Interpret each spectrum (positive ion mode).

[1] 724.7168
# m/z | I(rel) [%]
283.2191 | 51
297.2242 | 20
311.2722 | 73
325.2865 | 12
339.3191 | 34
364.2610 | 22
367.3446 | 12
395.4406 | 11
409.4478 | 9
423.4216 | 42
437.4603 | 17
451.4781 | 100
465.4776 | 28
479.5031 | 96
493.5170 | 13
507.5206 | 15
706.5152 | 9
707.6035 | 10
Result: Tentative composition C46H94NO4+. A better scan would help confirm this. tR 71.8 min.

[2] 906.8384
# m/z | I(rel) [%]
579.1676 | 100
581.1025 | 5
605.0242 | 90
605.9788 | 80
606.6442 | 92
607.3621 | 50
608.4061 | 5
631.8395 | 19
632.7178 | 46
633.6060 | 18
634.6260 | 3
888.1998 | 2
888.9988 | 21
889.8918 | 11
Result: Ion formula C57H110NO6+; adduct and structure open. What was isolated is the M+2 isotope of that ion. tR 71.8 min.

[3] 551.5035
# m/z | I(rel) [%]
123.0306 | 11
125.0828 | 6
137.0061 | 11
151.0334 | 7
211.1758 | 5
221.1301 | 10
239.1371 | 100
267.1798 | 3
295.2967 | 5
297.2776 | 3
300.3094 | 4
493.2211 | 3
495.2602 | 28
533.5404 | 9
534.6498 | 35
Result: Ion formula C35H67O4+; adduct and structure open. A better scan would help confirm this. tR 72.2 min.

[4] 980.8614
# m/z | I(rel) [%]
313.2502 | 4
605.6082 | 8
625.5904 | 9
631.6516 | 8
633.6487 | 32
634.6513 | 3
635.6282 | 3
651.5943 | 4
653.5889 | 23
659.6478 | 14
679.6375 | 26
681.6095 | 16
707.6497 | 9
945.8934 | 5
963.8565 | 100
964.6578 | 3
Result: Tentative composition C63H114NO6+. A better scan would help confirm this. tR 71.8 min.

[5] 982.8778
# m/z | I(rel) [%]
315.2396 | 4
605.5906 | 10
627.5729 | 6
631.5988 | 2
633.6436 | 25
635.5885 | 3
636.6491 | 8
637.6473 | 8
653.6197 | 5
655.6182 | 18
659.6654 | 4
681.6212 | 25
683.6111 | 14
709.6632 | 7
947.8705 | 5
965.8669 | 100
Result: Tentative composition C63H116NO6+. Some main peaks are unassigned, so the spectrum may be mixed. tR 72.3 min.

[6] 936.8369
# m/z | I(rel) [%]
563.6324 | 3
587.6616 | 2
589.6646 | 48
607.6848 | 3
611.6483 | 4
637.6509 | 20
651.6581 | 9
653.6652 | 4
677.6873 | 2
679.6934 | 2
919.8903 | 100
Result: Tentative composition C61H110NO5+. A better scan would help confirm this. Some main peaks are unassigned, so the spectrum may be mixed. tR 71.7 min.

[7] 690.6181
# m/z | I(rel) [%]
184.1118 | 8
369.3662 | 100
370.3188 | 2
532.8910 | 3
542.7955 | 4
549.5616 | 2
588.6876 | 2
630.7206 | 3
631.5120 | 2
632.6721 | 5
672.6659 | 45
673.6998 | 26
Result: Tentative composition C47H80NO2+. A better scan would help confirm this. Some main peaks are unassigned, so the spectrum may be mixed. tR 72.1 min.

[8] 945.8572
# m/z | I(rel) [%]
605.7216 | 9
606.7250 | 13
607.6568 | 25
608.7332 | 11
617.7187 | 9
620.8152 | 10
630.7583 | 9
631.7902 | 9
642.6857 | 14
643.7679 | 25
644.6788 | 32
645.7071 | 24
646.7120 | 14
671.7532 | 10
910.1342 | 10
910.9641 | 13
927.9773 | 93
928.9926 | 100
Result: Tentative composition C59H113N2O6+. This ion alone may not settle the call. tR 71.8 min.

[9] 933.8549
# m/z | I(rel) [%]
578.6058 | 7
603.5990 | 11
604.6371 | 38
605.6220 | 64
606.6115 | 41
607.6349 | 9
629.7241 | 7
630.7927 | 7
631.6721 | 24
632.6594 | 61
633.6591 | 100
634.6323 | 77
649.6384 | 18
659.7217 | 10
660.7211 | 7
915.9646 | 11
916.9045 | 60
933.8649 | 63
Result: Tentative composition C58H113N2O6+. A better scan would help confirm this. tR 72.0 min.

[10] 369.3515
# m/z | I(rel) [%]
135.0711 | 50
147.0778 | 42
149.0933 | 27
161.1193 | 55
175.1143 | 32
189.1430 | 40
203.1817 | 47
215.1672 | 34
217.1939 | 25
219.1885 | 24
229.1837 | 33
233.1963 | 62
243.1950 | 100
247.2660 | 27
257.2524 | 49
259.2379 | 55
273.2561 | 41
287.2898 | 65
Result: Ion formula C27H45+; adduct and structure open. A better scan would help confirm this. Some main peaks are unassigned, so the spectrum may be mixed. tR 72.0 min.

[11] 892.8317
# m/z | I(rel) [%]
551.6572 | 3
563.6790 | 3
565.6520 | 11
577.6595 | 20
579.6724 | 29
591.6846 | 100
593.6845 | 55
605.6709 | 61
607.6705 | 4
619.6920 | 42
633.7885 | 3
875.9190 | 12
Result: Tentative composition C56H110NO6+. A better scan would help confirm this. tR 72.1 min.

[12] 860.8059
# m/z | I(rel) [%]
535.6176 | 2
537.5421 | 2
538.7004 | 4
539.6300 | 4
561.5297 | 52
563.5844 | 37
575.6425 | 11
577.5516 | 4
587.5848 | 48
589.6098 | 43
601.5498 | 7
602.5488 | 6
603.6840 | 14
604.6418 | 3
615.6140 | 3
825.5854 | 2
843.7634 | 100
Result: Tentative composition C55H106NO5+. tR 71.7 min.

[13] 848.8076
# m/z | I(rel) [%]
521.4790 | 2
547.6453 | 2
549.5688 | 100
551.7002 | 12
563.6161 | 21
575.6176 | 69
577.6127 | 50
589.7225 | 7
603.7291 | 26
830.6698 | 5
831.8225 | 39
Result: Tentative composition C54H106NO5+. A better scan would help confirm this. tR 72.1 min.

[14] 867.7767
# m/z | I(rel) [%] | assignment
95.0856 | 5 | C7H11+
159.1170 | 6 | C12H15+
173.1326 | 5 | C13H17+
184.0734 | 6 | 
187.1480 | 5 | C14H19+
201.1642 | 15 | C15H21+
215.1796 | 12 | C16H23+
285.2583 | 5 | C21H33+
295.2420 | 9 | C22H31+
313.2529 | 100 | C22H33O+
314.2563 | 42 | 
369.2787 | 8 | C25H37O2+
537.5253 | 15 | C35H69O3+
538.5291 | 12 | 
611.5422 | 6 | C41H71O3+
612.5464 | 5 | 
626.5224 | 5 | 
867.7789 | 45 | C57H103O5+ (precursor)
Result: Tentative composition C57H103O5+. tR 71.7 min.

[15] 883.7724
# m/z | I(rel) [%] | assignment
552.6395 | 5 | 
573.6436 | 4 | 
577.6356 | 10 | 
578.6550 | 3 | 
579.6600 | 15 | 
580.6337 | 16 | 
581.6155 | 20 | 
582.6088 | 14 | 
583.6234 | 9 | 
599.6114 | 100 | 
601.5984 | 64 | 
605.6260 | 9 | C41H81O2+
607.6610 | 6 | 
608.6536 | 10 | 
609.6406 | 11 | 
610.6618 | 4 | 
627.6313 | 80 | C40H83O4+
865.9437 | 4 | 
Result: Likely formula C55H104O6 ([M+Na]+, ion C55H104NaO6+). Likely class: Glycerolipids. A better scan would help confirm this. tR 72.0 min.

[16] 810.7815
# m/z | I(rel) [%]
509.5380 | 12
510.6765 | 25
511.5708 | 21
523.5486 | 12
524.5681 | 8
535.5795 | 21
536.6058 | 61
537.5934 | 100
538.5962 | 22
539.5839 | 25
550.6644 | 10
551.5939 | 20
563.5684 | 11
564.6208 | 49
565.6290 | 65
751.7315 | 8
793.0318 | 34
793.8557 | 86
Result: Tentative composition C51H102NO5+. What was isolated is the M+2 isotope of that ion. tR 71.7 min.

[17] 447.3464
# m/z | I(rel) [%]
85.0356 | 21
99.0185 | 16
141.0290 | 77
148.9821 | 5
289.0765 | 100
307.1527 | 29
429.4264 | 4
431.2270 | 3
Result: Small ions: 141.0290 C5H5N2O3+, 99.0185 C3H3N2O2+. tR 72.0 min.

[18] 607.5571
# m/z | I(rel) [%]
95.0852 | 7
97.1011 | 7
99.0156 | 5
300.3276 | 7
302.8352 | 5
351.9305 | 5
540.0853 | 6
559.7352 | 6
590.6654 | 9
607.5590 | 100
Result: Tentative composition C39H73O4+. What was isolated is the M+2 isotope of that ion. tR 72.0 min.

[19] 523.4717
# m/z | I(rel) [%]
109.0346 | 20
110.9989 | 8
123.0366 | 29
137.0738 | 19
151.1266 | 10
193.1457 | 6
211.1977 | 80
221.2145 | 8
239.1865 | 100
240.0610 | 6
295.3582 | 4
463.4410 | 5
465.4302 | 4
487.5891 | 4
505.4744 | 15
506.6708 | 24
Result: Ion formula C33H63O4+; adduct and structure open. A better scan would help confirm this. tR 71.8 min.

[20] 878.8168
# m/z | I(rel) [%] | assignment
549.5329 | 4 | 
551.5542 | 8 | 
577.5790 | 100 | 
578.6799 | 2 | 
579.5840 | 92 | 
605.5871 | 81 | C40H77O3+
607.6124 | 6 | 
633.6270 | 2 | 
861.7792 | 10 | 
Result: Tentative composition C55H108NO6+. A better scan would help confirm this. tR 72.1 min.

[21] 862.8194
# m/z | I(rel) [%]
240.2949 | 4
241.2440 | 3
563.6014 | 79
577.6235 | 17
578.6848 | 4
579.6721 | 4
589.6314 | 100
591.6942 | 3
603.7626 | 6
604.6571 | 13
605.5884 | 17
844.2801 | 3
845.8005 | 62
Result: Tentative composition C55H108NO5+. tR 72.2 min.

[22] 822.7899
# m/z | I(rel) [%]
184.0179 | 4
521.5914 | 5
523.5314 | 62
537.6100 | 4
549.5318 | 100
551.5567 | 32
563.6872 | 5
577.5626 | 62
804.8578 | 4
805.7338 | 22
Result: Tentative composition C52H104NO5+. tR 72.0 min.

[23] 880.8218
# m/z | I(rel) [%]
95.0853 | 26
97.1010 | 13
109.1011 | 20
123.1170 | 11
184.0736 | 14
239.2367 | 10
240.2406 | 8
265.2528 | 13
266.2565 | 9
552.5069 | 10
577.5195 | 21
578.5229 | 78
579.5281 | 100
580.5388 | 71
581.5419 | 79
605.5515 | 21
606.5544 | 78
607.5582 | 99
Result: Tentative composition C55H108NO6+. What was isolated is the M+2 isotope of that ion. tR 71.8 min.

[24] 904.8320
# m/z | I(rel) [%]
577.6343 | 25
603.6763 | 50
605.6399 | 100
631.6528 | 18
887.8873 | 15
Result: Tentative composition C57H110NO6+. A better scan would help confirm this. tR 71.9 min.

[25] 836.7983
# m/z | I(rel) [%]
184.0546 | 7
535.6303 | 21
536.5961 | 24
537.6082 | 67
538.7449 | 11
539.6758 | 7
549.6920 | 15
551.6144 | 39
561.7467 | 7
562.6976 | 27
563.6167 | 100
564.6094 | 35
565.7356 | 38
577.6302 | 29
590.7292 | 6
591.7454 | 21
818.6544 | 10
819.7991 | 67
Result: Tentative composition C53H104NO5+. What was isolated is the M+2 isotope of that ion. tR 71.8 min.

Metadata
Source: Homo sapiens
Mass spectrometer: LTQ Orbitrap Velos
Study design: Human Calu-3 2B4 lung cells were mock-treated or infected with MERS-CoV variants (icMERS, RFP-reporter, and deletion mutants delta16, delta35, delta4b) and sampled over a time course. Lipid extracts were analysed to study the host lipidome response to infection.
Treatment: icMERS-CoV infection
Time: 12 hours
Material: Calu-3 2B4 cells
Method: lipidomics, positive mode
Dataset: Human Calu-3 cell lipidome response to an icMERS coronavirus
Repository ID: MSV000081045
